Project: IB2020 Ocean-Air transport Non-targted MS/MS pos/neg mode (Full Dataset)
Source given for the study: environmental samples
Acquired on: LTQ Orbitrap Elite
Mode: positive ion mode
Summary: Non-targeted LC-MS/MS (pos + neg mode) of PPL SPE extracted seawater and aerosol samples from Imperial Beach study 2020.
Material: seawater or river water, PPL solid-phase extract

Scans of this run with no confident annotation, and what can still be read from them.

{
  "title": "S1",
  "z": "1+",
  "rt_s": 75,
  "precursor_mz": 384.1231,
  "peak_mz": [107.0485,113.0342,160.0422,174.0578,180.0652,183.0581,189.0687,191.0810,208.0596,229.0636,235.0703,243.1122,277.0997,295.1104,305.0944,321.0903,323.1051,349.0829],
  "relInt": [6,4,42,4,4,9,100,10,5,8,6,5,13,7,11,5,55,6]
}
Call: [M+H]+ of C16H21N3O6S; a weak lead is amoxicilloic acid, CC1(C)SC(C(NC(=O)C(N)c2ccc(O)cc2)C(=O)O)NC1C(=O)O or something close to it. Likely class: Carboxylic acids and derivatives.
Candidates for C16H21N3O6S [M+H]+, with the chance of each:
  amoxicilloic acid, CC1(C)SC(C(NC(=O)C(N)c2ccc(O)cc2)C(=O)O)NC1C(=O)O (52%)
  CC(C)(S)C(N=CC(NC(=O)C(N)c1ccc(O)cc1)C(=O)O)C(=O)O (5%)
  none of these (43%)
Fragment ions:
  107.0485: C7H7O+
  160.0422: C6H10NO2S+
  180.0652: C9H10NO3+
  183.0581: C8H11N2OS+
  191.0810: C10H11N2O2+
  208.0596: C10H10NO4+
  229.0636: C9H13N2O3S+
  235.0703: C11H11N2O4+
  243.1122: C14H15N2O2+
  277.0997: C14H17N2O2S+
  295.1104: C14H19N2O3S+
  305.0944: C15H17N2O3S+
  323.1051: C15H19N2O4S+
  349.0829: C16H17N2O5S+

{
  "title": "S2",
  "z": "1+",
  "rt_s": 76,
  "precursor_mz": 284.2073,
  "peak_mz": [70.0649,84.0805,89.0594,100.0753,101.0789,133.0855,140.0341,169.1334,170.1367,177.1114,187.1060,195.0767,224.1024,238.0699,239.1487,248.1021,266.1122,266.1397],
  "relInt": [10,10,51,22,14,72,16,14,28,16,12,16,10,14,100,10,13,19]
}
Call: The ion is C12H30NO6+. Likely class: Organooxygen compounds. This scan alone may not settle the call.
Fragment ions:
  89.0594: C4H9O2+
  133.0855: C6H13O3+
  239.1487: C10H23O6+

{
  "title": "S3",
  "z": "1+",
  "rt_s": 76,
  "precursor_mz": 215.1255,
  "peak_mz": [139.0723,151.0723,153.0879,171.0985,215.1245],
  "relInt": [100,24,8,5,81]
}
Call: [M+H]+ of C7H14N6O2; a weak lead is 2-N,4-N-bis(methoxymethyl)-1,3,5-triazine-2,4,6-triamine, COCNc1nc(N)nc(NCOC)n1 or something close to it.
Candidates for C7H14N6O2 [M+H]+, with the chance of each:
  2-N,2-N-bis(methoxymethyl)-1,3,5-triazine-2,4,6-triamine, COCN(COC)c1nc(N)nc(N)n1 (30%)
  2-N,4-N-bis(methoxymethyl)-1,3,5-triazine-2,4,6-triamine, COCNc1nc(N)nc(NCOC)n1 (30%)
  none of these (40%)

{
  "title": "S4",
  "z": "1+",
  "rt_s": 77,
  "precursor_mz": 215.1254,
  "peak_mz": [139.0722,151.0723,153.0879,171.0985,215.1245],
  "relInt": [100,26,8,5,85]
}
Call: [M+H]+ of C7H14N6O2; a weak lead is 2-N,4-N-bis(methoxymethyl)-1,3,5-triazine-2,4,6-triamine, COCNc1nc(N)nc(NCOC)n1 or something close to it.
Candidates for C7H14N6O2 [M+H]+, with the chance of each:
  2-N,2-N-bis(methoxymethyl)-1,3,5-triazine-2,4,6-triamine, COCN(COC)c1nc(N)nc(N)n1 (30%)
  2-N,4-N-bis(methoxymethyl)-1,3,5-triazine-2,4,6-triamine, COCNc1nc(N)nc(NCOC)n1 (30%)
  none of these (40%)

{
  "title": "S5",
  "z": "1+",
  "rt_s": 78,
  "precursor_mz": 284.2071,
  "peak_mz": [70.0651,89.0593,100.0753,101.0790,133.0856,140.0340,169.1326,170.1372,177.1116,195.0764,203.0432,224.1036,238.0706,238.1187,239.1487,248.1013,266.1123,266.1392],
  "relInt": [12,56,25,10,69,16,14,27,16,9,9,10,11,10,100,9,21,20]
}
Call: Ion formula probably C12H30NO6+.
Fragment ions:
  70.0651: C4H8N+
  89.0593: C4H9O2+
  100.0753: C5H10NO+
  133.0856: C6H13O3+
  239.1487: C10H23O6+

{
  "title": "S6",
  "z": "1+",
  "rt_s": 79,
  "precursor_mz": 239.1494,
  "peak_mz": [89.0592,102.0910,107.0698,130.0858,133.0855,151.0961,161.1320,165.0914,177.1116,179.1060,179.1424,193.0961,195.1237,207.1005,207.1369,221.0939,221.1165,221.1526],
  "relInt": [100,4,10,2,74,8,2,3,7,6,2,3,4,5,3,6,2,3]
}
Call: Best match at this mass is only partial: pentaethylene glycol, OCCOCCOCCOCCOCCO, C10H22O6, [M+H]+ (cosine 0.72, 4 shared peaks). Formula candidates: C10H23O6+ (score 0.70, explains 51%). Top candidate: [M+H]+ of C10H22O6. Assuming C10H23O6+: assigned ions: 177.1116 C8H17O4+, 151.0961 C6H15O4+, 133.0855 C6H13O3+, 107.0698 C4H11O3+, 89.0592 C4H9O2+.

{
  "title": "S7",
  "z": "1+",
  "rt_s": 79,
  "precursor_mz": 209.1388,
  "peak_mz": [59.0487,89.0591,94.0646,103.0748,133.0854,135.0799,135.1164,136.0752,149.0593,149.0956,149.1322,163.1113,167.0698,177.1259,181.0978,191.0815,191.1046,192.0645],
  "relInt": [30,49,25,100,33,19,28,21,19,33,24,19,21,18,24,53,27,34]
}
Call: Likely formula C9H20O5 ([M+H]+, ion C9H21O5+).

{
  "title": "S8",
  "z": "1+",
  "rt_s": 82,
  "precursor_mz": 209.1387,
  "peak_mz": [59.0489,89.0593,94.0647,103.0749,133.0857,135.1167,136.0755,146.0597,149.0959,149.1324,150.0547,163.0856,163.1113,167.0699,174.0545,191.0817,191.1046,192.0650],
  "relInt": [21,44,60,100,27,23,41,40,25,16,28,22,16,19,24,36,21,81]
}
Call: Ion formula probably C9H21O5+.

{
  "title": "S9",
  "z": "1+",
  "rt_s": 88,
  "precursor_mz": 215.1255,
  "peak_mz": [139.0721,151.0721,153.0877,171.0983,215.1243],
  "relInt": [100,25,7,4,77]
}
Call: [M+H]+ of C7H14N6O2; a weak lead is 2-N,4-N-bis(methoxymethyl)-1,3,5-triazine-2,4,6-triamine, COCNc1nc(N)nc(NCOC)n1 or something close to it.
Candidates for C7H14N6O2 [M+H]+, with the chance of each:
  2-N,2-N-bis(methoxymethyl)-1,3,5-triazine-2,4,6-triamine, COCN(COC)c1nc(N)nc(N)n1 (30%)
  2-N,4-N-bis(methoxymethyl)-1,3,5-triazine-2,4,6-triamine, COCNc1nc(N)nc(NCOC)n1 (30%)
  none of these (40%)

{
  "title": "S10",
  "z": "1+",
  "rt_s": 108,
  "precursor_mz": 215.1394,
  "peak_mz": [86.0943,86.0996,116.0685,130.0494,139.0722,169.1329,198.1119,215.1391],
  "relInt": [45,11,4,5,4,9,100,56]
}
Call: The ion is C10H19N2O3+. This scan alone may not settle the call.
Fragment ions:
  130.0494: C5H8NO3+
  169.1329: C9H17N2O+
  198.1119: C10H16NO3+
  215.1391: precursor

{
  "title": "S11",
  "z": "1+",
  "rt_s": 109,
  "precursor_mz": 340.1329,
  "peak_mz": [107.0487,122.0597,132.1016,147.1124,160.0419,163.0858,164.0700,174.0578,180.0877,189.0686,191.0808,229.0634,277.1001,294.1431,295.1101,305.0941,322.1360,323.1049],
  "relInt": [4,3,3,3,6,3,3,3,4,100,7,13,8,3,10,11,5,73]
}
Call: [M+H]+ of C15H21N3O4S, probably CC1(C)SC(CNC(=O)C(N)c2ccc(O)cc2)NC1C(=O)O. Likely class: Carboxylic acids and derivatives.
Candidates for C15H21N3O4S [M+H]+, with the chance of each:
  CC1(C)SC(CNC(=O)C(N)c2ccc(O)cc2)NC1C(=O)O (72%)
  none of these (28%)
Fragment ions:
  107.0487: C7H7O+
  160.0419: C6H10NO2S+ (*C1NC(C(=O)O)C(C)(C)S1)
  189.0686: C7H13N2O2S+ (*NCC1NC(C(=O)O)C(C)(C)S1)
  191.0808: C10H11N2O2+
  229.0634: C9H13N2O3S+
  277.1001: C14H17N2O2S+
  295.1101: C14H19N2O3S+
  305.0941: C15H17N2O3S+
  323.1049: C15H19N2O4S+

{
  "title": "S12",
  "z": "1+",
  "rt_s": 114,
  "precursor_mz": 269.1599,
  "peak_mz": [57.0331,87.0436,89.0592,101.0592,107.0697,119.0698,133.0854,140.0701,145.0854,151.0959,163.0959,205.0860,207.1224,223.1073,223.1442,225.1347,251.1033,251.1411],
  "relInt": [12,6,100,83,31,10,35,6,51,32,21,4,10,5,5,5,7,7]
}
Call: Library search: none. Formula candidates: C11H25O7+ (score 0.81, explains 75%). Top candidate: [M+H]+ of C11H24O7. Assuming C11H25O7+: fragments: 207.1224 C9H19O5+, 163.0959 C7H15O4+, 151.0959 C6H15O4+, 145.0854 C7H13O3+, 133.0854 C6H13O3+, 119.0698 C5H11O3+, 107.0697 C4H11O3+, 101.0592 C5H9O2+, 89.0592 C4H9O2+, 87.0436 C4H7O2+, 57.0331 C3H5O+.

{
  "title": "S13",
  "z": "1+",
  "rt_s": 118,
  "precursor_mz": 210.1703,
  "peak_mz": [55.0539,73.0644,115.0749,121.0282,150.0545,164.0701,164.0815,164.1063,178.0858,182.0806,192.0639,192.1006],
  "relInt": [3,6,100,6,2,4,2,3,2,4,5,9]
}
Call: Ion formula probably C9H24NO4+. Another ion of the same compound would help confirm this.
Fragment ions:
  73.0644: C4H9O+
  115.0749: C6H11O2+

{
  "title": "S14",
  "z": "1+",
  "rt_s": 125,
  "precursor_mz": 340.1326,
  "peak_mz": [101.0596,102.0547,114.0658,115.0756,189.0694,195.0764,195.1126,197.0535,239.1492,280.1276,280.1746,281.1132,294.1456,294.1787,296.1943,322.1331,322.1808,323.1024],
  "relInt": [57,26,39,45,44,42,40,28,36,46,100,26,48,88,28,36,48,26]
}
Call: The ion is C15H22N3O4S+. This scan alone may not settle the call.

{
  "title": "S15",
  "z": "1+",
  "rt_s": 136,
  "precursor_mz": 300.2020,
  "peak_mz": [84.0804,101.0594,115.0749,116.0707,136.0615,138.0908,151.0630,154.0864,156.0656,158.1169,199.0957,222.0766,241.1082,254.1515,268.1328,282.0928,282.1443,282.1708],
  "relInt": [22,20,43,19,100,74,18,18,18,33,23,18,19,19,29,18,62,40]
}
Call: Ion formula probably C12H30NO7+.

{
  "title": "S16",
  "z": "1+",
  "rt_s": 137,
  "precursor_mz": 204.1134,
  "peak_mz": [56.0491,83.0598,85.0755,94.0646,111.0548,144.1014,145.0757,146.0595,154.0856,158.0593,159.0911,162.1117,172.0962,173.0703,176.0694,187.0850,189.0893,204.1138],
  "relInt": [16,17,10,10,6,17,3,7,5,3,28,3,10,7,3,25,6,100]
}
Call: [M+H]+ of C11H13N3O; a weak lead is 4-Aminoantipyrine, Cc1c(N)c(=O)n(-c2ccccc2)n1C or something close to it.
Candidates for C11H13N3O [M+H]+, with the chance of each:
  4-Aminoantipyrine, Cc1c(N)c(=O)n(-c2ccccc2)n1C (49%)
  4-amino-1-methyl-2-phenyl-3H-pyrazole-3-carbaldehyde, CN1C=C(N)C(C=O)N1c1ccccc1 (6%)
  4-methyl-5-methylimino-2-phenylpyrazolidin-3-one, CN=C1NN(c2ccccc2)C(=O)C1C (4%)
  none of these (41%)
Fragment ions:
  56.0491: C3H6N+
  83.0598: C4H7N2+
  85.0755: C4H9N2+
  94.0646: C6H8N+
  111.0548: C5H7N2O+
  145.0757: C9H9N2+
  146.0595: C9H8NO+
  158.0593: C10H8NO+
  159.0911: C10H11N2+
  173.0703: C10H9N2O+
  187.0850: C11H11N2O+
  204.1138: precursor

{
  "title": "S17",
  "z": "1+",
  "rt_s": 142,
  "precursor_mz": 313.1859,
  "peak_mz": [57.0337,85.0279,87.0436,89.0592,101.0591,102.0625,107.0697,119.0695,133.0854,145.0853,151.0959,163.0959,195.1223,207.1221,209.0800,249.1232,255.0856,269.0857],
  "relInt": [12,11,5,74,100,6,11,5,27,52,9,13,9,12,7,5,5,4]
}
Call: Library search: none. Formula candidates: C13H29O8+ (score 0.65, explains 79%). Top candidate: [M+H]+ of C13H28O8. Assuming C13H29O8+: main product ions: 207.1221 C9H19O5+, 195.1223 C8H19O5+, 163.0959 C7H15O4+, 151.0959 C6H15O4+, 145.0853 C7H13O3+, 133.0854 C6H13O3+, 119.0695 C5H11O3+, 107.0697 C4H11O3+, 101.0591 C5H9O2+, 89.0592 C4H9O2+, 87.0436 C4H7O2+, 85.0279 C4H5O2+, 57.0337 C3H5O+.

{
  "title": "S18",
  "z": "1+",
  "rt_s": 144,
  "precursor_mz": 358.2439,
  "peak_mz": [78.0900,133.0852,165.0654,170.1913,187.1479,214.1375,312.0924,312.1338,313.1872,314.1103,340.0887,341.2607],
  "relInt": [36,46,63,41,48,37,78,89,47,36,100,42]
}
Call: Ion formula probably C15H36NO8+. This scan alone may not settle the call.

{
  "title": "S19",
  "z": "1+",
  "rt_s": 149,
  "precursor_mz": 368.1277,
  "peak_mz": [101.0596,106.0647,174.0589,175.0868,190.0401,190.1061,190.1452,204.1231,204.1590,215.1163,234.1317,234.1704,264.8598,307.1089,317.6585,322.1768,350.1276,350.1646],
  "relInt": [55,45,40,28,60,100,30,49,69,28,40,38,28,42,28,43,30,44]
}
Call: The ion is C16H22N3O5S+. This scan alone may not settle the call.

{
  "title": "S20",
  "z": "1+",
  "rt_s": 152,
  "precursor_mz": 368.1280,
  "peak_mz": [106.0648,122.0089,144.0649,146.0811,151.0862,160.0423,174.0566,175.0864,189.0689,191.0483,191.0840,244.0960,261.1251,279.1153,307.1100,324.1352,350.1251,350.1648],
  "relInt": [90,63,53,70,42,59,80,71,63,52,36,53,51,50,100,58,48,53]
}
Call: [M+H]+ of C16H21N3O5S; a weak lead is CC1(C)SC(C(NC(=O)C(N)c2ccccc2)C(=O)O)NC1C(=O)O or something close to it.
Candidates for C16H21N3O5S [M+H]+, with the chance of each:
  CC1(C)SC(C(NC(=O)C(N)c2ccccc2)C(=O)O)NC1C(=O)O (38%)
  CC(C)(S)C(N=CC(NC(=O)C(N)c1ccccc1)C(=O)O)C(=O)O (in silico) (3%)
  none of these (59%)
Fragment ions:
  106.0648: C7H8N+
  122.0089: C2H4NO5+
  144.0649: C6H10NO3+
  146.0811: C6H12NO3+
  151.0862: C8H11N2O+
  160.0423: C6H10NO2S+
  175.0864: C10H11N2O+
  279.1153: C14H19N2O2S+
  307.1100: C15H19N2O3S+

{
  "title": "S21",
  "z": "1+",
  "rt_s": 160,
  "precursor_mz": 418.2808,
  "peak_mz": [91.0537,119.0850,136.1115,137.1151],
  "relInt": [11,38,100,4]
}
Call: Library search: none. Formula candidates: C21H40NO7+ (score 0.73, explains 79%). Assuming C21H40NO7+: fragments: 136.1115 C9H14N+, 119.0850 C9H11+, 91.0537 C7H7+.

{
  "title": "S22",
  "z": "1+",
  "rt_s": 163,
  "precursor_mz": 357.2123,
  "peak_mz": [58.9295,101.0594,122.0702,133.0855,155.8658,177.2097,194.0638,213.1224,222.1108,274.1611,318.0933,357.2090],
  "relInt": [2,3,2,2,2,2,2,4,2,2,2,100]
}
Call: The ion is C15H33O9+. This scan alone may not settle the call.

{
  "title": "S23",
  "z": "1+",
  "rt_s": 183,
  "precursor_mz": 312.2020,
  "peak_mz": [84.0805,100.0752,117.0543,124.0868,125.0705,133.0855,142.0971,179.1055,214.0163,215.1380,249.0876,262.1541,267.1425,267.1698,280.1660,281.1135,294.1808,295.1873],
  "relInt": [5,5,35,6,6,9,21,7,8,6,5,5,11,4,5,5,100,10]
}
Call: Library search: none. No formula scored well. Mass differences fit C2H7N to 267.1425. Fragments with one fitting formula: 142.0971 C6H12N3O+, 133.0855 C6H13O3+, 125.0705 C6H9N2O+, 124.0868 C6H10N3+.

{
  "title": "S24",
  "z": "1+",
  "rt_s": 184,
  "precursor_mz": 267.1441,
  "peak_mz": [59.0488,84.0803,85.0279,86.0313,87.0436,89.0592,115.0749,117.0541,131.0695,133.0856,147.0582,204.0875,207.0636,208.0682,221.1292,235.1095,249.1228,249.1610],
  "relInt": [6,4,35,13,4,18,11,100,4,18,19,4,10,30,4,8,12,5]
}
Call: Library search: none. No formula scored well. Fragments with one fitting formula: 133.0856 C6H13O3+, 117.0541 C5H9O3+, 115.0749 C6H11O2+, 89.0592 C4H9O2+, 59.0488 C3H7O+. Possible markers: 133.0856 (polyethylene glycol unit), 89.0592 (polyethylene glycol unit).

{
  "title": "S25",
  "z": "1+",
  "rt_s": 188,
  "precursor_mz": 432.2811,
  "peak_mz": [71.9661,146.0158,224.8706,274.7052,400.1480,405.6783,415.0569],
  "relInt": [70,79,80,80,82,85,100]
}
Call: Ion formula probably C18H42NO10+. This scan alone may not settle the call.
